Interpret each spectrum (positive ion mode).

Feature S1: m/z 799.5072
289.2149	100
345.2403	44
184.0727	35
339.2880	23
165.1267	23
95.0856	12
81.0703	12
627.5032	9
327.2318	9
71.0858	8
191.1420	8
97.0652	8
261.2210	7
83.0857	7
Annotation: Low-mass fragments fit 97.0652 C6H9O+, 95.0856 C7H11+, 83.0857 C6H11+, 81.0703 C6H9+, 71.0858 C5H11+. No confident formula. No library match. It comes off at 21.5 min.

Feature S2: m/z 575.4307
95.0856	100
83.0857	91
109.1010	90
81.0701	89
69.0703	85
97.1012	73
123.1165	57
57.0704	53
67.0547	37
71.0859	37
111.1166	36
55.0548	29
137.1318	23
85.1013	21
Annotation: Best ion formula, uncertain: C32H63O6S+. Another ion of the same compound would help confirm this. It comes off at 21.5 min.
Peak assignments: 55.0548 C4H7+; 57.0704 C4H9+; 67.0547 C5H7+; 69.0703 C5H9+; 71.0859 C5H11+; 81.0701 C6H9+; 83.0857 C6H11+; 85.1013 C6H13+; 95.0856 C7H11+; 97.1012 C7H13+; 109.1010 C8H13+; 111.1166 C8H15+; 123.1165 C9H15+; 137.1318 C10H17+

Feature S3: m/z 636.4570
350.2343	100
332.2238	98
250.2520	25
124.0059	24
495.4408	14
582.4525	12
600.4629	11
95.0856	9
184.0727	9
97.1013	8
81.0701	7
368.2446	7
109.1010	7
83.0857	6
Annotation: The ion is C33H67NO8P+. This scan alone may not settle the call. It comes off at 21.5 min.

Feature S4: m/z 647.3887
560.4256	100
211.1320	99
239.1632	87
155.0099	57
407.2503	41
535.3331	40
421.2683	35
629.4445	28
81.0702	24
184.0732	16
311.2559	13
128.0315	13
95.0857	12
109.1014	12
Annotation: Low-mass fragments fit 109.1014 C8H13+, 95.0857 C7H11+, 81.0702 C6H9+. No confident formula. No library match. It comes off at 21.5 min.

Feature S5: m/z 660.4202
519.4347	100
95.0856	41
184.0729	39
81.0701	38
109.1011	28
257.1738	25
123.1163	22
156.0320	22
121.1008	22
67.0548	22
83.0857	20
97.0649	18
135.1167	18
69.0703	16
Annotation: Best ion formula, uncertain: C34H63NO9P+. It comes off at 21.6 min.
Peak assignments: 67.0548 C5H7+; 69.0703 C5H9+; 81.0701 C6H9+; 83.0857 C6H11+; 95.0856 C7H11+; 97.0649 C6H9O+; 109.1011 C8H13+; 121.1008 C9H13+; 123.1163 C9H15+; 135.1167 C10H15+; 184.0729 C5H15NO4P+; 257.1738 C14H25O4+

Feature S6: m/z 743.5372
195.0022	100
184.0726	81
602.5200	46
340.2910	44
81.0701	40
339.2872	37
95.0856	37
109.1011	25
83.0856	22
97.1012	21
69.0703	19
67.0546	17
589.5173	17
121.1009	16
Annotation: The ion is C41H77NO8P+. What was isolated is the M+1 isotope of that ion. It comes off at 21.6 min.

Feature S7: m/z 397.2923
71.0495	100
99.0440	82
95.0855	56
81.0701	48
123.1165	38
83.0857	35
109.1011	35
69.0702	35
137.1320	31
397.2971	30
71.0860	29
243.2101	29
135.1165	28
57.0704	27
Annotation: Best ion formula, uncertain: C23H41O5+. It comes off at 21.6 min.
Peak assignments: 57.0704 C4H9+; 69.0702 C5H9+; 71.0495 C4H7O+; 71.0860 C5H11+; 81.0701 C6H9+; 83.0857 C6H11+; 95.0855 C7H11+; 99.0440 C5H7O2+; 109.1011 C8H13+; 123.1165 C9H15+; 135.1165 C10H15+; 137.1320 C10H17+; 397.2971 C23H41O5+ precursor

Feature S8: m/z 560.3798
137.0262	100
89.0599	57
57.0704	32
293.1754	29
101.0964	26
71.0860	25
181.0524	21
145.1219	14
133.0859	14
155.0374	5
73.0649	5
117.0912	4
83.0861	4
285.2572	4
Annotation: Likely formula C26H54O9S ([M+NH4]+, ion C26H58NO9S+). It comes off at 21.7 min.
Peak assignments: 57.0704 C4H9+; 71.0860 C5H11+; 73.0649 C4H9O+; 83.0861 C6H11+; 89.0599 C4H9O2+; 101.0964 C6H13O+; 117.0912 C6H13O2+; 133.0859 C6H13O3+; 137.0262 C4H9O3S+; 145.1219 C8H17O2+; 155.0374 C4H11O4S+; 181.0524 C6H13O4S+; 293.1754 C17H25O4+

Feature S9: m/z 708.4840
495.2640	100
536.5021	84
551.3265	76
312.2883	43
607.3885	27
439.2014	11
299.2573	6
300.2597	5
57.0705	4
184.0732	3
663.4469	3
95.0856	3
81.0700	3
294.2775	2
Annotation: Best ion formula, uncertain: C37H72O10P+. What was isolated is the M+1 isotope of that ion. It comes off at 21.7 min.

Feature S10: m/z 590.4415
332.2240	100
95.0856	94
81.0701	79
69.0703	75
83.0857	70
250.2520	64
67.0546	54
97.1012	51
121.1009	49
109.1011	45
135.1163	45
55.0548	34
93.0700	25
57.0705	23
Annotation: Likely formula C32H63NO6S ([M+H]+, ion C32H64NO6S+). It comes off at 21.7 min.
Peak assignments: 55.0548 C4H7+; 57.0705 C4H9+; 67.0546 C5H7+; 69.0703 C5H9+; 81.0701 C6H9+; 83.0857 C6H11+; 93.0700 C7H9+; 95.0856 C7H11+; 97.1012 C7H13+; 109.1011 C8H13+; 121.1009 C9H13+; 135.1163 C10H15+; 250.2520 C17H32N+; 332.2240 C17H34NO3S+

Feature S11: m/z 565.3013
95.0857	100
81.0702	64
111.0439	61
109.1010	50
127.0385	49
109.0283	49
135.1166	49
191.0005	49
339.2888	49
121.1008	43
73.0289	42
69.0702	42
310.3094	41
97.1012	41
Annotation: Low-mass fragments fit 135.1166 C10H15+, 127.0385 C6H7O3+, 121.1008 C9H13+, 111.0439 C6H7O2+, 109.1010 C8H13+, 109.0283 C6H5O2+, 97.1012 C7H13+, 95.0857 C7H11+, 81.0702 C6H9+, 73.0289 C3H5O2+, 69.0702 C5H9+. No confident formula. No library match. It comes off at 21.7 min.

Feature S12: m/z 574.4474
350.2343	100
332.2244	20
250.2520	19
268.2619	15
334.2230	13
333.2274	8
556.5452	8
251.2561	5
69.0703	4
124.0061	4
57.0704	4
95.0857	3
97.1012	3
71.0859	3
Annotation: Likely formula C32H63NO5S ([M+H]+, ion C32H64NO5S+). It comes off at 21.7 min.
Peak assignments: 69.0703 C5H9+; 124.0061 C2H6NO3S+; 250.2520 C17H32N+; 268.2619 C17H34NO+; 332.2244 C17H34NO3S+; 350.2343 C17H36NO4S+
Candidates for C32H63NO5S [M+H]+, with the chance of each: 7% CCCCCCCCCCCCC=CC(O)C(CS(=O)(=O)O)NC(=O)CCCCCCCCCCCCCC; 3% CC(C)CCCCCCCCCC=CC(O)C(CS(=O)(=O)O)NC(=O)CCCCCCCCCCCC(C)C (in silico); 90% not listed

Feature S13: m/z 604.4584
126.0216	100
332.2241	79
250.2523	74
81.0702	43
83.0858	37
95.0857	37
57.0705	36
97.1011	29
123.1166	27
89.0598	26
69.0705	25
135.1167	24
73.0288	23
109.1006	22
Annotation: Likely formula C33H65NO6S ([M+H]+, ion C33H66NO6S+). It comes off at 21.7 min.
Peak assignments: 57.0705 C4H9+; 69.0705 C5H9+; 73.0288 C3H5O2+; 81.0702 C6H9+; 83.0858 C6H11+; 95.0857 C7H11+; 97.1011 C7H13+; 109.1006 C8H13+; 123.1166 C9H15+; 126.0216 C2H8NO3S+; 135.1167 C10H15+; 250.2523 C17H32N+; 332.2241 C17H34NO3S+
Candidates for C33H65NO6S [M+H]+, with the chance of each: 16% CC(C)CCCCCCCCCC=CC(O)C(CS(=O)(=O)O)NC(=O)C(O)CCCCCCCCCCCC(C)C (in silico); 84% not listed

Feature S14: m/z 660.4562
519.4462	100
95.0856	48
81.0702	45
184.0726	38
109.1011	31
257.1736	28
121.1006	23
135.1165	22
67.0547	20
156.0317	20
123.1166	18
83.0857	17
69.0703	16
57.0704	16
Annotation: The ion is C35H67NO8P+. It comes off at 21.8 min.
Peak assignments: 57.0704 C4H9+; 67.0547 C5H7+; 69.0703 C5H9+; 81.0702 C6H9+; 83.0857 C6H11+; 95.0856 C7H11+; 109.1011 C8H13+; 121.1006 C9H13+; 123.1166 C9H15+; 135.1165 C10H15+; 184.0726 C5H15NO4P+; 257.1736 C14H25O4+

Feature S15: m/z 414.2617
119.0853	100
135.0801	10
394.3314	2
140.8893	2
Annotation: Best ion formula, uncertain: C25H36NO4+. It comes off at 21.8 min.
Peak assignments: 119.0853 C9H11+; 135.0801 C9H11O+

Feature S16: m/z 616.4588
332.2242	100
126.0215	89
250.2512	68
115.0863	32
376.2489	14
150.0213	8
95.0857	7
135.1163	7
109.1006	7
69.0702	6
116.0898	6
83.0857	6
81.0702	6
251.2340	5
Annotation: Best ion formula, uncertain: C34H66NO6S+. It comes off at 21.8 min.
Peak assignments: 69.0702 C5H9+; 81.0702 C6H9+; 83.0857 C6H11+; 95.0857 C7H11+; 109.1006 C8H13+; 126.0215 C2H8NO3S+; 135.1163 C10H15+; 150.0213 C4H8NO3S+; 332.2242 C17H34NO3S+
Candidates for C34H65NO6S [M+H]+, with the chance of each: 13% CC(C)CCCCCCCCCC=CC(O)C(CS(=O)(=O)O)NC(=O)CC(=O)CCCCCCCCCCCC(C)C (in silico); 87% not listed

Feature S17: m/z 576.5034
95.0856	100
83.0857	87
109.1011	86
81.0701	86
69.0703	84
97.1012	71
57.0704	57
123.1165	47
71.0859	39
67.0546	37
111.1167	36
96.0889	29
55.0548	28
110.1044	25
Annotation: Low-mass fragments fit 123.1165 C9H15+, 111.1167 C8H15+, 109.1011 C8H13+, 97.1012 C7H13+, 95.0856 C7H11+, 83.0857 C6H11+, 81.0701 C6H9+, 71.0859 C5H11+, 69.0703 C5H9+, 67.0546 C5H7+, 57.0704 C4H9+, 55.0548 C4H7+. No confident formula. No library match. It comes off at 21.8 min.

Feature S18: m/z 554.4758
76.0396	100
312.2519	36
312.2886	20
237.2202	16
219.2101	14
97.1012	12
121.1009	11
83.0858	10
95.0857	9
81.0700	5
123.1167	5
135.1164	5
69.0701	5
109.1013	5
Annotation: Tentatively CC(C)CCCCCCCCCCCC(=O)OC(CCCCCCCCCCC(C)C)CC(=O)NCC(=O)O or a related isomer (C33H63NO5, [M+H]+). Class: Carboxylic acids and derivatives. It comes off at 21.9 min.
Peak assignments: 69.0701 C5H9+; 76.0396 C2H6NO2+; 81.0700 C6H9+; 83.0858 C6H11+; 95.0857 C7H11+; 97.1012 C7H13+; 109.1013 C8H13+; 121.1009 C9H13+; 123.1167 C9H15+; 135.1164 C10H15+; 219.2101 C16H27+; 237.2202 C16H29O+; 312.2519 C18H34NO3+; 312.2886 C19H38NO2+
Candidates for C33H63NO5 [M+H]+, with the chance of each: 9% CC(C)CCCCCCCCCCCC(=O)OC(CCCCCCCCCCC(C)C)CC(=O)NCC(=O)O; 9% Topostin B-553, CCCCCCCCCCCCCC(CC(=O)NCC(=O)O)OC(=O)CCCCCCCCCCCC(C)C; 82% not listed

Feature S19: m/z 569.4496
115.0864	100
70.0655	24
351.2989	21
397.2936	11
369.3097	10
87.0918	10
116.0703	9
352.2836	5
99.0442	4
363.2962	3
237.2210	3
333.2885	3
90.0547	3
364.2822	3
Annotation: Likely formula C32H60N2O6 ([M+H]+, ion C32H61N2O6+). Class: Carboxylic acids and derivatives. It comes off at 21.9 min.
Peak assignments: 70.0655 C4H8N+; 87.0918 C4H11N2+; 115.0864 C5H11N2O+; 116.0703 C5H10NO2+; 351.2989 C21H39N2O2+; 352.2836 C21H38NO3+; 369.3097 C21H41N2O3+; 397.2936 C23H41O5+

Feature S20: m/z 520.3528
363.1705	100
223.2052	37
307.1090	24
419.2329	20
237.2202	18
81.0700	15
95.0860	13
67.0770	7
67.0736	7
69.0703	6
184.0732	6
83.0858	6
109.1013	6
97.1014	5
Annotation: Tentatively bis(2,4-ditert-butylphenyl) ethyl phosphate, CCOP(=O)(Oc1ccc(C(C)(C)C)cc1C(C)(C)C)Oc1ccc(C(C)(C)C)cc1C(C)(C)C (C30H47O4P, [M+NH4]+). This scan alone may not settle the call. It comes off at 21.9 min.
Peak assignments: 69.0703 C5H9+; 81.0700 C6H9+; 83.0858 C6H11+; 95.0860 C7H11+; 97.1014 C7H13+; 109.1013 C8H13+; 184.0732 C5H15NO4P+; 223.2052 C15H27O+; 237.2202 C16H29O+; 307.1090 C16H20O4P+; 363.1705 C20H28O4P+; 419.2329 C24H36O4P+
Candidates for C30H47O4P [M+NH4]+, with the chance of each: 53% bis(2,4-ditert-butylphenyl) ethyl phosphate, CCOP(=O)(Oc1ccc(C(C)(C)C)cc1C(C)(C)C)Oc1ccc(C(C)(C)C)cc1C(C)(C)C; 47% not listed

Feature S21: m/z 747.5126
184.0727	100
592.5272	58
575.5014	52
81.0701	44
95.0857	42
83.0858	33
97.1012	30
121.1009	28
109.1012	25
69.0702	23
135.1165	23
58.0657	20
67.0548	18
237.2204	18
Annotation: Low-mass fragments fit 135.1165 C10H15+, 121.1009 C9H13+, 109.1012 C8H13+, 97.1012 C7H13+, 95.0857 C7H11+, 83.0858 C6H11+, 81.0701 C6H9+, 69.0702 C5H9+, 67.0548 C5H7+, 58.0657 C3H8N+. Candidate ion formulas, none certain: C42H71N2O9+ (100% of fragment height). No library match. It comes off at 22.0 min.

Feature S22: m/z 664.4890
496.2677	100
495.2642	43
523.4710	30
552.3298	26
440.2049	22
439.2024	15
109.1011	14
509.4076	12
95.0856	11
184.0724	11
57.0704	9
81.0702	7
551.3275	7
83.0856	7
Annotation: The ion is C35H71NO8P+. Some main peaks are unassigned, so the spectrum may be mixed. It comes off at 22.0 min.

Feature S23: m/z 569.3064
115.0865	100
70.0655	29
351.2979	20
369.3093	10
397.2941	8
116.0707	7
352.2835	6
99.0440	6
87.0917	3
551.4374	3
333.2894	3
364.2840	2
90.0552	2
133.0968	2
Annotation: Low-mass fragments fit 116.0707 C5H10NO2+, 115.0865 C5H11N2O+, 99.0440 C5H7O2+, 70.0655 C4H8N+. No confident formula. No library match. It comes off at 22.0 min.

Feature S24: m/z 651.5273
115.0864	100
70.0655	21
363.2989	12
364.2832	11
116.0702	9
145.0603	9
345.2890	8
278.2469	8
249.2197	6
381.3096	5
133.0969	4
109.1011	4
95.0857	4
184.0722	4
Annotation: Best ion formula, uncertain: C38H71N2O6+. Another ion of the same compound would help confirm this. It comes off at 22.0 min.
Peak assignments: 70.0655 C4H8N+; 109.1011 C8H13+; 115.0864 C5H11N2O+; 116.0702 C5H10NO2+; 133.0969 C5H13N2O2+; 145.0603 C5H9N2O3+; 249.2197 C17H29O+; 278.2469 C18H32NO+; 345.2890 C22H37N2O+; 363.2989 C22H39N2O2+; 364.2832 C22H38NO3+; 381.3096 C22H41N2O3+

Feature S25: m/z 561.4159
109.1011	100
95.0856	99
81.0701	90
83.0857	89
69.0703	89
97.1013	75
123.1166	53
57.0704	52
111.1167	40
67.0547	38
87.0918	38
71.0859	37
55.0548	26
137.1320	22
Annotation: Best ion formula, uncertain: C31H61O6S+. Another ion of the same compound would help confirm this. It comes off at 22.0 min.
Peak assignments: 55.0548 C4H7+; 57.0704 C4H9+; 67.0547 C5H7+; 69.0703 C5H9+; 71.0859 C5H11+; 81.0701 C6H9+; 83.0857 C6H11+; 95.0856 C7H11+; 97.1013 C7H13+; 109.1011 C8H13+; 111.1167 C8H15+; 123.1166 C9H15+; 137.1320 C10H17+

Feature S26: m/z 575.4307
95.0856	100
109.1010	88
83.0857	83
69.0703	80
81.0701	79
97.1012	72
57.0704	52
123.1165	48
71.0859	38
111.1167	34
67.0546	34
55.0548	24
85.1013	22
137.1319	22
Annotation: Best ion formula, uncertain: C32H63O6S+. Another ion of the same compound would help confirm this. It comes off at 22.0 min.
Peak assignments: 55.0548 C4H7+; 57.0704 C4H9+; 67.0546 C5H7+; 69.0703 C5H9+; 71.0859 C5H11+; 81.0701 C6H9+; 83.0857 C6H11+; 85.1013 C6H13+; 95.0856 C7H11+; 97.1012 C7H13+; 109.1010 C8H13+; 111.1167 C8H15+; 123.1165 C9H15+; 137.1319 C10H17+

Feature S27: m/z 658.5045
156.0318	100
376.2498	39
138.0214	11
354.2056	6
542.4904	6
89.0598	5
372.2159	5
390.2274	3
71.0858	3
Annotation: Best ion formula, uncertain: C36H69N2O8+. What was isolated is the M+1 isotope of that ion. It comes off at 22.1 min.

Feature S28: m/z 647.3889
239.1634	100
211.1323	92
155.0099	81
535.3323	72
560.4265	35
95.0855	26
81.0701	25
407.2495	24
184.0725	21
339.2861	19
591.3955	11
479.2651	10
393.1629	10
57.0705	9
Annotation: Low-mass fragments fit 95.0855 C7H11+, 81.0701 C6H9+. No confident formula. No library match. It comes off at 22.1 min.

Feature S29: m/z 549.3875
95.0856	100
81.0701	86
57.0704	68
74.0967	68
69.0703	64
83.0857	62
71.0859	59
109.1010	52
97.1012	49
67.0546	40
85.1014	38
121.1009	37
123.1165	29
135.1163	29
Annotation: Best ion formula, uncertain: C31H53N2O6+. Another ion of the same compound would help confirm this. It comes off at 22.1 min.
Peak assignments: 57.0704 C4H9+; 67.0546 C5H7+; 69.0703 C5H9+; 71.0859 C5H11+; 74.0967 C4H12N+; 81.0701 C6H9+; 83.0857 C6H11+; 85.1014 C6H13+; 95.0856 C7H11+; 97.1012 C7H13+; 109.1010 C8H13+; 121.1009 C9H13+; 123.1165 C9H15+; 135.1163 C10H15+

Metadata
Species: Erythrobacter aquimaris
Mass spectrometer: Q Exactive Plus
Preparation in this study: Bacterial metabolite extracts analysed on a Q Exactive Plus LC-MS/MS.
Study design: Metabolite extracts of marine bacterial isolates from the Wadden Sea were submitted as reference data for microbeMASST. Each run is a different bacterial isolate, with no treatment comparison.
Setting: Wadden Sea isolate
Material: bacterial metabolite extract
Study: microbeMASST submission MPI Bremen
